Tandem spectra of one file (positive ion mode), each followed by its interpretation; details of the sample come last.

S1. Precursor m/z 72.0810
53.0391	21
55.0183	27
55.0547	999	C4H7+ (NH3 lost)
56.0499	60	C3H6N+ (CH4 lost)
57.0577	306
72.0810	956	C4H10N+ (precursor)
Annotation: Best ion formula, uncertain: C4H10N+. It comes off at 20 s.

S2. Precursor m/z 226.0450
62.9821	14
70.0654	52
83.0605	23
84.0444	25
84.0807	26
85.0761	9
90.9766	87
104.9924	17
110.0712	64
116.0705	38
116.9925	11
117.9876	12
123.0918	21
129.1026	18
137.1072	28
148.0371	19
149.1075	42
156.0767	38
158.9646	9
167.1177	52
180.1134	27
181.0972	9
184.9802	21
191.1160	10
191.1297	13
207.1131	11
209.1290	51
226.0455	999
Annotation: Low-mass fragments fit 84.0444 C4H6NO+, 83.0605 C4H7N2+. Commonly read as 84.0444 (glutamate or glutamine fragment), though other structures fit. It comes off at 21 s.

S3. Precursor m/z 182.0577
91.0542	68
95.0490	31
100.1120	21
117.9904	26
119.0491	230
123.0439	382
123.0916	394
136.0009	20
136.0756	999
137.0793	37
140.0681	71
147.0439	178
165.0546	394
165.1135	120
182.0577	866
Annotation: Low-mass fragments fit 123.0439 C7H7O2+, 91.0542 C7H7+. It comes off at 20 s.

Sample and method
Species: Escherichia coli
Mass spectrometer: Q Exactive
Preparation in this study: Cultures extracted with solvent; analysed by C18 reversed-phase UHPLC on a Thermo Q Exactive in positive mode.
Sample metadata: method: C18 RP-UHPLC positive, Q Exactive
Data set: cheese cultures - Jan 2018
